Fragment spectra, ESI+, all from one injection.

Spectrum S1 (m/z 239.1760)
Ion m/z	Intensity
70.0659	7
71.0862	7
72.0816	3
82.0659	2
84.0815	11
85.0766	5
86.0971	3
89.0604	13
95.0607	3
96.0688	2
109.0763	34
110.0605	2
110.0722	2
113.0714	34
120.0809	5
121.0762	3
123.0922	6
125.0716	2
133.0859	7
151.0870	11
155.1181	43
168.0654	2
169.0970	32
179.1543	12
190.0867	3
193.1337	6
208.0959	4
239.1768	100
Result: Fragments with one fitting formula: 125.0716 C6H9N2O+, 123.0922 C7H11N2+, 121.0762 C7H9N2+, 120.0809 C8H10N+, 113.0714 C5H9N2O+, 109.0763 C6H9N2+, 95.0607 C5H7N2+, 89.0604 C4H9O2+, 86.0971 C5H12N+, 85.0766 C4H9N2+, 84.0815 C5H10N+, 72.0816 C4H10N+, 71.0862 C5H11+, 70.0659 C4H8N+. Formula: undetermined. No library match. The spectrum may be mixed. Observed at 2.1 min. Collision energy 40.

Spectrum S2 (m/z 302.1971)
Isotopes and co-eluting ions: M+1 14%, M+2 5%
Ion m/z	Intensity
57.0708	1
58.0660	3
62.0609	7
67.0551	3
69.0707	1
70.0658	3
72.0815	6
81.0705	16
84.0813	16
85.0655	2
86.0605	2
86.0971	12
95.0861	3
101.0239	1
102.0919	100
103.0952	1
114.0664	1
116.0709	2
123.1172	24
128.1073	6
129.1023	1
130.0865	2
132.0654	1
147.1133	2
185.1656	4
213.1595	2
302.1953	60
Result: Candidate ion formulas, none certain: C15H28NO5+ (score 0.72, explains 91%). Top candidate: [M+H]+ of C15H27NO5. If C15H28NO5+: peaks explained: 128.1073 C7H14NO+, 123.1172 C9H15+, 102.0919 C5H12NO+, 86.0971 C5H12N+, 84.0813 C5H10N+, 81.0705 C6H9+, 72.0815 C4H10N+, 62.0609 C2H8NO+. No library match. Observed at 2.1 min. Collision energy 40.

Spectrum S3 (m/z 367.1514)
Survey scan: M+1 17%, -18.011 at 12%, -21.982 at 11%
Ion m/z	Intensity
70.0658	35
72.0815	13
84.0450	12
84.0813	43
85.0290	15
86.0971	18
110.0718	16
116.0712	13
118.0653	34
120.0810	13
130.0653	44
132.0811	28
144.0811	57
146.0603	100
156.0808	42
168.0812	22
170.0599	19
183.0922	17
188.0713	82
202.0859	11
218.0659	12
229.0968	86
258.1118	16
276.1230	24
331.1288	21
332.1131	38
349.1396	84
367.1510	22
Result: Tentatively 1-beta-D-Glucopyranosyl-L-tryptophan, NC(Cc1cn(C2OC(CO)C(O)C(O)C2O)c2ccccc12)C(=O)O (C17H22N2O7, [M+H]+). Likely class: Nucleoside and nucleotide analogues. Observed at 2.1 min. Collision energy 40.
Structure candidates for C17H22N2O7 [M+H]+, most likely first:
- 1-beta-D-Glucopyranosyl-L-tryptophan, NC(Cc1cn(C2OC(CO)C(O)C(O)C2O)c2ccccc12)C(=O)O, p=0.68
- Tryptophan 2-C-mannoside, NC(Cc1c(C2OC(CO)C(O)C(O)C2O)[nH]c2ccccc12)C(=O)O, p=0.09
- something else, p=0.23
Peak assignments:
- 70.0658: C4H8N+
- 72.0815: C4H10N+
- 84.0450: C4H6NO+
- 84.0813: C5H10N+
- 85.0290: C4H5O2+
- 86.0971: C5H12N+
- 116.0712: C5H10NO2+
- 118.0653: C8H8N+
- 120.0810: C8H10N+
- 130.0653: C9H8N+
- 132.0811: C9H10N+
- 144.0811: C10H10N+
- 146.0603: C9H8NO+
- 156.0808: C11H10N+
- 168.0812: C12H10N+
- 170.0599: C11H8NO+
- 183.0922: C12H11N2+
- 188.0713: C11H10NO2+
- 218.0659: C8H12NO6+
- 258.1118: C12H18O6+•
- 276.1230: C15H18NO4+
- 331.1288: C17H19N2O5+
- 332.1131: C17H18NO6+
- 349.1396: C17H21N2O6+
- 367.1510: C17H23N2O7+ (precursor)

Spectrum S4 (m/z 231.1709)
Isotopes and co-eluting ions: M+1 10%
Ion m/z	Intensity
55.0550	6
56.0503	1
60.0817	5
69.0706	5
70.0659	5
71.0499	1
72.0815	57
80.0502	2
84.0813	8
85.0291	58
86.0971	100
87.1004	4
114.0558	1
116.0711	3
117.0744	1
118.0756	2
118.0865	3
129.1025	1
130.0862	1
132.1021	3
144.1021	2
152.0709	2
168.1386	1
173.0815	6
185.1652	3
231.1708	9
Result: Tentatively ValylIsoleucine, CCC(C)C(NC(=O)C(N)C(C)C)C(=O)O or a related isomer (C11H22N2O3, [M+H]+). Likely class: Carboxylic acids and derivatives. Observed at 2.2 min. Collision energy 40.
Peak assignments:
- 55.0550: C4H7+
- 60.0817: C3H10N+
- 69.0706: C5H9+
- 70.0659: C4H8N+
- 72.0815: C4H10N+
- 84.0813: C5H10N+
- 85.0291: C4H5O2+
- 86.0971: C5H12N+
- 231.1708: C11H23N2O3+ (precursor)

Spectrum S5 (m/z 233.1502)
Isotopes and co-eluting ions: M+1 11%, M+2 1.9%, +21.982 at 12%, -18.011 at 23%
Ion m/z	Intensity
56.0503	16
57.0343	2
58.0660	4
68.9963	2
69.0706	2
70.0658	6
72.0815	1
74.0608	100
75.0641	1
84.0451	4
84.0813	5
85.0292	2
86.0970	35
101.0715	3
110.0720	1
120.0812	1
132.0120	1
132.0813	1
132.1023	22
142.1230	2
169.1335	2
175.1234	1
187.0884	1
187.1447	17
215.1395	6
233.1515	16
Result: C10H21N2O4+; most likely C10H20N2O4 as [M+H]+. No structure assigned. Likely class: Carboxylic acids and derivatives. Observed at 2.0 min. Collision energy 40.
Structure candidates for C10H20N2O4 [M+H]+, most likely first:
- Threonylleucine, CC(C)CC(NC(=O)C(N)C(C)O)C(=O)O, p=0.30
- Thr-Ile, CCC(C)C(NC(=O)C(N)C(C)O)C(=O)O, p=0.10
- something else, p=0.60
Peak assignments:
- 56.0503: C3H6N+
- 70.0658: C4H8N+
- 74.0608: C3H8NO+
- 84.0451: C4H6NO+
- 84.0813: C5H10N+
- 86.0970: C5H12N+
- 132.1023: C6H14NO2+
- 187.1447: C9H19N2O2+
- 215.1395: C10H19N2O3+
- 233.1515: C10H21N2O4+ (precursor)

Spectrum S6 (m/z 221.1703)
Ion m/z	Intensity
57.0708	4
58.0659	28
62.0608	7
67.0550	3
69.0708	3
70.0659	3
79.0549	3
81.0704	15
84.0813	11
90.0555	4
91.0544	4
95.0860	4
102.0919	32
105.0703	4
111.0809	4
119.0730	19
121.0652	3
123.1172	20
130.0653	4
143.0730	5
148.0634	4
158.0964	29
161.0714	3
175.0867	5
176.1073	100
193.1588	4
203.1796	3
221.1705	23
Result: Fragments with one fitting formula: 102.0919 C5H12NO+, 62.0608 C2H8NO+, 58.0659 C3H8N+. Formula: undetermined. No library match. The spectrum may be mixed. Observed at 2.1 min. Collision energy 40.

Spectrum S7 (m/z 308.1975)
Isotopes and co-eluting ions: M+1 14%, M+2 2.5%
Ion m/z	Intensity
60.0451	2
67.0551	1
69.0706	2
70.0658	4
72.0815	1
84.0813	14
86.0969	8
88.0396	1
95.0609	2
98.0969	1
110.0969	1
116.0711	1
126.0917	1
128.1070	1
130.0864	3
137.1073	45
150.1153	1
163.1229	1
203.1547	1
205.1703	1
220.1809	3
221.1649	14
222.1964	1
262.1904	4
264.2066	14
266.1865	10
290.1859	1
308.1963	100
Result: Composition C16H26N3O3+; not identified further. A better scan would help confirm this. Observed at 2.1 min. Collision energy 40.
Peak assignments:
- 60.0451: C2H6NO+
- 69.0706: C5H9+
- 70.0658: C4H8N+
- 84.0813: C5H10N+
- 86.0969: C5H12N+
- 130.0864: C6H12NO2+
- 137.1073: C8H13N2+
- 220.1809: C13H22N3+
- 221.1649: C13H21N2O+
- 266.1865: C14H24N3O2+
- 308.1963: C16H26N3O3+ (precursor)

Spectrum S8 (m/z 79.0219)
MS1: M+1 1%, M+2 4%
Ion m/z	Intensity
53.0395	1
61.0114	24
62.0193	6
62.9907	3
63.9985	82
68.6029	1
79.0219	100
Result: Tentative composition C2H7OS+. Observed at 2.1 min. Collision energy 40.
Structure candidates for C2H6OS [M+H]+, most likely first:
- Dimethyl sulfoxide, C[S+](C)[O-], p=0.27
- 2-Mercaptoethanol, OCCS, p=0.04
- something else, p=0.69
Peak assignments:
- 61.0114: C2H5S+
- 79.0219: C2H7OS+ (precursor)

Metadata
Sample origin: Mus musculus
Mass spectrometer: ABI Sciex 5600 TripleTOF
Material: Feces
Treatment: ovariectomy plus saline injection
Run details: sample source: feces
Data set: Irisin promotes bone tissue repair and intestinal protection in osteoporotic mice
